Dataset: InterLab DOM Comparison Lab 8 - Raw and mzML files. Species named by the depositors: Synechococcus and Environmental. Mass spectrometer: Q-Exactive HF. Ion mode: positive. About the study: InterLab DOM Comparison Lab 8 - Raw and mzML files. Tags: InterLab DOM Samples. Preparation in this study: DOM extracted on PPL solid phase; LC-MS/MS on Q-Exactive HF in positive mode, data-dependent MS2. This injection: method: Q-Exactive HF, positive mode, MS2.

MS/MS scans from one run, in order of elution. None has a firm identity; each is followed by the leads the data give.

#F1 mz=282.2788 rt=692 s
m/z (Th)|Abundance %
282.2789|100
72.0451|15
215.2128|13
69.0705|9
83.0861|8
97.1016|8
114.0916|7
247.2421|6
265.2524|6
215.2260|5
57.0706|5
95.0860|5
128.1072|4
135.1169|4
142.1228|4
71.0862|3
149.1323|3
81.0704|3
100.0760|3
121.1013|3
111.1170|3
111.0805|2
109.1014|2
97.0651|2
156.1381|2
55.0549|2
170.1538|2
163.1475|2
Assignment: Tentatively the lipid FA 16:1 amide of dimethylamine (C18H35NO, [M+H]+).
Peak formulas, by exact mass: 282.2789 = C18H36NO+ precursor | 265.2524 = C18H33O+ (loss of NH3) | 247.2421 = C18H31+ (loss of H2O + NH3) | 170.1538 = C10H20NO+ (loss of C8H16) | 156.1381 = C9H18NO+ (loss of C9H18) | 149.1323 = C11H17+ (loss of C7H19NO) | 142.1228 = C8H16NO+ (loss of C10H20) | 135.1169 = C10H15+ (loss of C8H21NO) | 128.1072 = C7H14NO+ (loss of C11H22) | 121.1013 = C9H13+ (loss of C9H23NO) | 114.0916 = C6H12NO+ (loss of C12H24) | 111.1170 = C8H15+ (loss of C10H21NO) | 111.0805 = C7H11O+ (loss of C11H25N) | 109.1014 = C8H13+ (loss of C10H23NO) | 100.0760 = C5H10NO+ (loss of C13H26) | 97.1016 = C7H13+ (loss of C11H23NO) | 97.0651 = C6H9O+ (loss of C12H27N) | 95.0860 = C7H11+ (loss of C11H25NO) | 83.0861 = C6H11+ (loss of C12H25NO) | 81.0704 = C6H9+ | 72.0451 = C3H6NO+ | 71.0862 = C5H11+ | 69.0705 = C5H9+ | 57.0706 = C4H9+ | 55.0549 = C4H7+

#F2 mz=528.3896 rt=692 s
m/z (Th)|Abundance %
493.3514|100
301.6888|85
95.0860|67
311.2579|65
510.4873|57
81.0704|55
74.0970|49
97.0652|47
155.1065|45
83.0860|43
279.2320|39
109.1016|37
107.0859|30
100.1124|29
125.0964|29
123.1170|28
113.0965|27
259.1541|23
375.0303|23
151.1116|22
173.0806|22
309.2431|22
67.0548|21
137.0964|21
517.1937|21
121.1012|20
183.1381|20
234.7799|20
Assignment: Ion formula C29H54NO7+; adduct and structure open. A better scan would help confirm this.
Peak formulas, by exact mass: 311.2579 = C19H35O3+ | 309.2431 = C19H33O3+ | 279.2320 = C18H31O2+ | 259.1541 = C13H23O5+ | 183.1381 = C11H19O2+ | 173.0806 = C8H13O4+ | 155.1065 = C9H15O2+ | 151.1116 = C10H15O+ | 137.0964 = C9H13O+ | 125.0964 = C8H13O+ | 123.1170 = C9H15+ | 121.1012 = C9H13+ | 113.0965 = C7H13O+ | 109.1016 = C8H13+ | 107.0859 = C8H11+ | 97.0652 = C6H9O+ | 95.0860 = C7H11+ | 83.0860 = C6H11+ | 81.0704 = C6H9+ | 67.0548 = C5H7+

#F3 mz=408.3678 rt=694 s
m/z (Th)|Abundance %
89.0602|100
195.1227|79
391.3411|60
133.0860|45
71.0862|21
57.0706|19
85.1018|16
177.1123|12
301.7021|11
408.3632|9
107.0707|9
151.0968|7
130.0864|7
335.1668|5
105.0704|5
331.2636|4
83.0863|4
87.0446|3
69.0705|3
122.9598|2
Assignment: [M+NH4]+ of C22H46O5; a weak lead is 2-[2-[2-(2-tetradecoxyethoxy)ethoxy]ethoxy]ethanol, CCCCCCCCCCCCCCOCCOCCOCCOCCO or something close to it. Class: Organooxygen compounds.
Chance of each structure for C22H46O5 [M+NH4]+: 2-[2-[2-(2-tetradecoxyethoxy)ethoxy]ethoxy]ethanol, CCCCCCCCCCCCCCOCCOCCOCCOCCO 0.69 | none of these 0.31
Peak formulas, by exact mass: 195.1227 = C8H19O5+ | 151.0968 = C6H15O4+ | 107.0707 = C4H11O3+ | 105.0704 = C8H9+ | 85.1018 = C6H13+ | 71.0862 = C5H11+ | 57.0706 = C4H9+

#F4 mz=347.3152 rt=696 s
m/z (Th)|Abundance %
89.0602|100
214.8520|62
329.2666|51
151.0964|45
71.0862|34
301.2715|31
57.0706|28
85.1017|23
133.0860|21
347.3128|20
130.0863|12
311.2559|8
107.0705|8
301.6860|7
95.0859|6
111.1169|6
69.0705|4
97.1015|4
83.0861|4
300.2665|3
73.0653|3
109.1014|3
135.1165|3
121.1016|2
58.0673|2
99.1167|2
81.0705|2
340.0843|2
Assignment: [M+H]+ of C20H42O4; a weak lead is 2-[2-(2-tetradecoxyethoxy)ethoxy]ethanol, CCCCCCCCCCCCCCOCCOCCOCCO or something close to it.
Chance of each structure for C20H42O4 [M+H]+: 2-[2-(2-tetradecoxyethoxy)ethoxy]ethanol, CCCCCCCCCCCCCCOCCOCCOCCO 0.66 | none of these 0.34
Peak formulas, by exact mass: 347.3128 = C20H43O4+ precursor | 151.0964 = C6H15O4+ (loss of C14H28) | 111.1169 = C8H15+ | 107.0705 = C4H11O3+ | 97.1015 = C7H13+ | 95.0859 = C7H11+ | 85.1017 = C6H13+ | 71.0862 = C5H11+ | 69.0705 = C5H9+ | 57.0706 = C4H9+

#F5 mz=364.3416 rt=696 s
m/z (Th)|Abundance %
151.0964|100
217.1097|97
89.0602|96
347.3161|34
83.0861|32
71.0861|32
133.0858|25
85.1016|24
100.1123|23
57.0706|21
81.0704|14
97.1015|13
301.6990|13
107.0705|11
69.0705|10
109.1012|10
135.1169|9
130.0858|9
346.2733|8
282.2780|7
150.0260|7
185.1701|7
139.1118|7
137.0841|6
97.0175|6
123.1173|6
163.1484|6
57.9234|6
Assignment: Best ion formula, uncertain: C20H46NO4+.
Peak formulas, by exact mass: 347.3161 = C20H43O4+ (loss of NH3) | 163.1484 = C12H19+ | 151.0964 = C6H15O4+ | 139.1118 = C9H15O+ | 135.1169 = C10H15+ | 123.1173 = C9H15+ | 109.1012 = C8H13+ | 107.0705 = C4H11O3+ | 97.1015 = C7H13+ | 85.1016 = C6H13+ | 83.0861 = C6H11+ | 81.0704 = C6H9+ | 71.0861 = C5H11+ | 69.0705 = C5H9+ | 57.0706 = C4H9+

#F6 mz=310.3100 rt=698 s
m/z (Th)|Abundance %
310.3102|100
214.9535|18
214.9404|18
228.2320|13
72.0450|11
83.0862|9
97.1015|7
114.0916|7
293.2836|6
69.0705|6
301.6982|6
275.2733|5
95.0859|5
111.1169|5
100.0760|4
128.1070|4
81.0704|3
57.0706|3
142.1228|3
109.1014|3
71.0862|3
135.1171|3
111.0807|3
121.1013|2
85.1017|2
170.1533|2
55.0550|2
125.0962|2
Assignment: Ion formula C20H40NO+; adduct and structure open.
Peak formulas, by exact mass: 310.3102 = C20H40NO+ precursor | 293.2836 = C20H37O+ (loss of NH3) | 275.2733 = C20H35+ (loss of H2O + NH3) | 228.2320 = C14H30NO+ (loss of C6H10) | 170.1533 = C10H20NO+ (loss of C10H20) | 142.1228 = C8H16NO+ (loss of C12H24) | 135.1171 = C10H15+ (loss of C10H25NO) | 128.1070 = C7H14NO+ (loss of C13H26) | 125.0962 = C8H13O+ (loss of C12H27N) | 121.1013 = C9H13+ (loss of C11H27NO) | 114.0916 = C6H12NO+ (loss of C14H28) | 111.1169 = C8H15+ (loss of C12H25NO) | 111.0807 = C7H11O+ (loss of C13H29N) | 109.1014 = C8H13+ | 100.0760 = C5H10NO+ | 97.1015 = C7H13+ | 95.0859 = C7H11+ | 85.1017 = C6H13+ | 83.0862 = C6H11+ | 81.0704 = C6H9+ | 72.0450 = C3H6NO+ | 71.0862 = C5H11+ | 69.0705 = C5H9+ | 57.0706 = C4H9+ | 55.0550 = C4H7+

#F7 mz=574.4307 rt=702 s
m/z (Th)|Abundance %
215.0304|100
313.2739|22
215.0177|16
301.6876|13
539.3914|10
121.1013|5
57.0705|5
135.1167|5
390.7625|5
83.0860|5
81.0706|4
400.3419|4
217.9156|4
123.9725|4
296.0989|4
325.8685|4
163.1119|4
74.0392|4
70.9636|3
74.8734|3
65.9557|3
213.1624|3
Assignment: Ion formula C31H60NO8+; adduct and structure open. A better scan would help confirm this. Some main peaks are unassigned, so the spectrum may be mixed.

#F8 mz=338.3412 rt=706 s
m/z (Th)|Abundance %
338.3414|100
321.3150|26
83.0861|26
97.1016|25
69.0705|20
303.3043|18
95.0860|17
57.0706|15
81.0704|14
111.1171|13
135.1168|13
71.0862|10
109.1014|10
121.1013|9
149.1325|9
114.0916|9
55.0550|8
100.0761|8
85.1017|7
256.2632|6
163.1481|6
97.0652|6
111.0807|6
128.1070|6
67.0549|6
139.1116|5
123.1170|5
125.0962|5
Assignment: Ion C22H44NO+, likely [M+H]+ of C22H43NO; structure open. Class: Fatty Acyls.
Peak formulas, by exact mass: 338.3414 = C22H44NO+ precursor | 321.3150 = C22H41O+ (loss of NH3) | 303.3043 = C22H39+ (loss of H2O + NH3) | 256.2632 = C16H34NO+ (loss of C6H10) | 163.1481 = C12H19+ (loss of C10H25NO) | 149.1325 = C11H17+ (loss of C11H27NO) | 139.1116 = C9H15O+ (loss of C13H29N) | 135.1168 = C10H15+ | 128.1070 = C7H14NO+ | 125.0962 = C8H13O+ | 123.1170 = C9H15+ | 121.1013 = C9H13+ | 114.0916 = C6H12NO+ | 111.1171 = C8H15+ | 111.0807 = C7H11O+ | 109.1014 = C8H13+ | 100.0761 = C5H10NO+ | 97.1016 = C7H13+ | 97.0652 = C6H9O+ | 95.0860 = C7H11+ | 85.1017 = C6H13+ | 83.0861 = C6H11+ | 81.0704 = C6H9+ | 71.0862 = C5H11+ | 69.0705 = C5H9+ | 67.0549 = C5H7+ | 57.0706 = C4H9+ | 55.0550 = C4H7+

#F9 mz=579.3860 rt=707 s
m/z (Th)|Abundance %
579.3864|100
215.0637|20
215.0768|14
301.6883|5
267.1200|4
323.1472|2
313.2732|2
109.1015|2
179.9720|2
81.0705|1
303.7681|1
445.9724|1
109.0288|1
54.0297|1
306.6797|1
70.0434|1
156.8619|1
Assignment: Ion formula C31H56NaO8+; adduct and structure open. This ion alone may not settle the call.

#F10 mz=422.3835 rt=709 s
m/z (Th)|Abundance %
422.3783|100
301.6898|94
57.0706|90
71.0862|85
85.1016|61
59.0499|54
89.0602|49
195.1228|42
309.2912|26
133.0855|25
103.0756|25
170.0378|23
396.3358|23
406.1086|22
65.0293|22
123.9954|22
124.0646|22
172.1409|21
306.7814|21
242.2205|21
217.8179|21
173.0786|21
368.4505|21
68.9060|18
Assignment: Fragments with one fitting formula: 103.0756 C5H11O2+, 89.0602 C4H9O2+, 85.1016 C6H13+. Possible markers: 89.0602 (polyethylene glycol unit).

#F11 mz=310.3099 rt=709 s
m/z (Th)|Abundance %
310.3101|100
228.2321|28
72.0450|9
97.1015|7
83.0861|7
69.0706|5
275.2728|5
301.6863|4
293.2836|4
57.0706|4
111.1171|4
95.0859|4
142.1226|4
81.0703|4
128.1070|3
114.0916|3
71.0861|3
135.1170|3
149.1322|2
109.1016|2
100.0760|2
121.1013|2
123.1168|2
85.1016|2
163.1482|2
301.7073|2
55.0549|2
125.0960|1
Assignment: Tentatively the lipid FA 20:1 amide (C20H39NO, [M+H]+).
Peak formulas, by exact mass: 310.3101 = C20H40NO+ precursor | 293.2836 = C20H37O+ (loss of NH3) | 275.2728 = C20H35+ (loss of H2O + NH3) | 228.2321 = C14H30NO+ (loss of C6H10) | 163.1482 = C12H19+ (loss of C8H21NO) | 149.1322 = C11H17+ (loss of C9H23NO) | 142.1226 = C8H16NO+ (loss of C12H24) | 135.1170 = C10H15+ (loss of C10H25NO) | 128.1070 = C7H14NO+ (loss of C13H26) | 125.0960 = C8H13O+ (loss of C12H27N) | 123.1168 = C9H15+ (loss of C11H25NO) | 121.1013 = C9H13+ (loss of C11H27NO) | 114.0916 = C6H12NO+ (loss of C14H28) | 111.1171 = C8H15+ (loss of C12H25NO) | 109.1016 = C8H13+ | 100.0760 = C5H10NO+ | 97.1015 = C7H13+ | 95.0859 = C7H11+ | 85.1016 = C6H13+ | 83.0861 = C6H11+ | 81.0703 = C6H9+ | 72.0450 = C3H6NO+ | 71.0861 = C5H11+ | 69.0706 = C5H9+ | 57.0706 = C4H9+ | 55.0549 = C4H7+

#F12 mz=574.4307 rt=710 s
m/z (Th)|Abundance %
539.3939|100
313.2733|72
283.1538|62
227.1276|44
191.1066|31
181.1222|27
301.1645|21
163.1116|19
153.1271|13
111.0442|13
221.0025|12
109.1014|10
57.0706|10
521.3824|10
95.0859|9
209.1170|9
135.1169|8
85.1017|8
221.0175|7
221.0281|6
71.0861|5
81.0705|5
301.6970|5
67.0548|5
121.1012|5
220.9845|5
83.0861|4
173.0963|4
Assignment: Best ion formula, uncertain: C31H60NO8+.
Peak formulas, by exact mass: 539.3939 = C31H55O7+ (loss of H2O + NH3) | 313.2733 = C19H37O3+ | 301.1645 = C15H25O6+ | 283.1538 = C15H23O5+ | 227.1276 = C12H19O4+ | 209.1170 = C12H17O3+ | 191.1066 = C12H15O2+ | 181.1222 = C11H17O2+ | 173.0963 = C12H13O+ | 163.1116 = C11H15O+ | 153.1271 = C10H17O+ | 135.1169 = C10H15+ | 121.1012 = C9H13+ | 111.0442 = C6H7O2+ | 109.1014 = C8H13+ | 95.0859 = C7H11+ | 85.1017 = C6H13+ | 83.0861 = C6H11+ | 81.0705 = C6H9+ | 71.0861 = C5H11+ | 67.0548 = C5H7+ | 57.0706 = C4H9+

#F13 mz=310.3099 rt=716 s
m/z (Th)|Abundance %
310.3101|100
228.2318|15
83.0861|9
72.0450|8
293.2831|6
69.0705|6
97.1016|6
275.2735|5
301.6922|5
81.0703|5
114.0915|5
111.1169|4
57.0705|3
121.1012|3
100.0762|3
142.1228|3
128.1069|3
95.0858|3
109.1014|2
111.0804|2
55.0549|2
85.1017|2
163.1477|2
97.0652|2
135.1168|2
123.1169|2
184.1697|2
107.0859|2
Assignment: Tentatively the lipid FA 20:1 amide (C20H39NO, [M+H]+).
Peak formulas, by exact mass: 310.3101 = C20H40NO+ precursor | 275.2735 = C20H35+ (loss of H2O + NH3) | 228.2318 = C14H30NO+ (loss of C6H10) | 184.1697 = C11H22NO+ (loss of C9H18) | 163.1477 = C12H19+ (loss of C8H21NO) | 142.1228 = C8H16NO+ (loss of C12H24) | 135.1168 = C10H15+ (loss of C10H25NO) | 128.1069 = C7H14NO+ (loss of C13H26) | 123.1169 = C9H15+ (loss of C11H25NO) | 121.1012 = C9H13+ (loss of C11H27NO) | 114.0915 = C6H12NO+ (loss of C14H28) | 111.1169 = C8H15+ (loss of C12H25NO) | 111.0804 = C7H11O+ (loss of C13H29N) | 109.1014 = C8H13+ | 107.0859 = C8H11+ | 100.0762 = C5H10NO+ | 97.1016 = C7H13+ | 97.0652 = C6H9O+ | 95.0858 = C7H11+ | 85.1017 = C6H13+ | 83.0861 = C6H11+ | 81.0703 = C6H9+ | 72.0450 = C3H6NO+ | 69.0705 = C5H9+ | 57.0705 = C4H9+ | 55.0549 = C4H7+

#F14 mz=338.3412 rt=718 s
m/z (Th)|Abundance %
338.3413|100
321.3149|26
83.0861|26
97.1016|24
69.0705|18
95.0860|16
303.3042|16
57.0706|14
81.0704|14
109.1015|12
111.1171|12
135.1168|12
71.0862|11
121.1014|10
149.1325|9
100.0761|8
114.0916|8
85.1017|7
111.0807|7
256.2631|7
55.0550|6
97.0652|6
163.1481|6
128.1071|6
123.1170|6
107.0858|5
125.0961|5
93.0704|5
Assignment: Ion C22H44NO+, likely [M+H]+ of C22H43NO; structure open.
Peak formulas, by exact mass: 338.3413 = C22H44NO+ precursor | 321.3149 = C22H41O+ (loss of NH3) | 303.3042 = C22H39+ (loss of H2O + NH3) | 256.2631 = C16H34NO+ (loss of C6H10) | 163.1481 = C12H19+ (loss of C10H25NO) | 149.1325 = C11H17+ (loss of C11H27NO) | 135.1168 = C10H15+ | 128.1071 = C7H14NO+ | 125.0961 = C8H13O+ | 123.1170 = C9H15+ | 121.1014 = C9H13+ | 114.0916 = C6H12NO+ | 111.1171 = C8H15+ | 111.0807 = C7H11O+ | 109.1015 = C8H13+ | 107.0858 = C8H11+ | 100.0761 = C5H10NO+ | 97.1016 = C7H13+ | 97.0652 = C6H9O+ | 95.0860 = C7H11+ | 93.0704 = C7H9+ | 85.1017 = C6H13+ | 83.0861 = C6H11+ | 81.0704 = C6H9+ | 71.0862 = C5H11+ | 69.0705 = C5H9+ | 57.0706 = C4H9+ | 55.0550 = C4H7+

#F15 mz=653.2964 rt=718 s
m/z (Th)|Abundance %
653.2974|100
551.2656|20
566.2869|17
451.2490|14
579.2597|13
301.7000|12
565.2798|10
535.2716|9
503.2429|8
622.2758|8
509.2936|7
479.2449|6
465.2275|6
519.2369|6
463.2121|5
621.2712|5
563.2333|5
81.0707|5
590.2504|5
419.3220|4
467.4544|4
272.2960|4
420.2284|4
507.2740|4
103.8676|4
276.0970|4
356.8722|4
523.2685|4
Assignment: Ion C37H41N4O7+, likely [M+H]+ of C37H40N4O7; structure open.
Peak formulas, by exact mass: 653.2974 = C37H41N4O7+ precursor | 621.2712 = C36H37N4O6+ (loss of CH4O) | 579.2597 = C34H35N4O5+ (loss of C3H6O2) | 551.2656 = C33H35N4O4+ (loss of C4H6O3) | 535.2716 = C33H35N4O3+ (loss of C4H6O4) | 519.2369 = C29H33N3O6+• | 509.2936 = C34H39NO3+• | 503.2429 = C31H35O6+ (loss of C6H6N4O) | 465.2275 = C28H33O6+ (loss of C9H8N4O) | 420.2284 = C25H30N3O3+ | 81.0707 = C6H9+
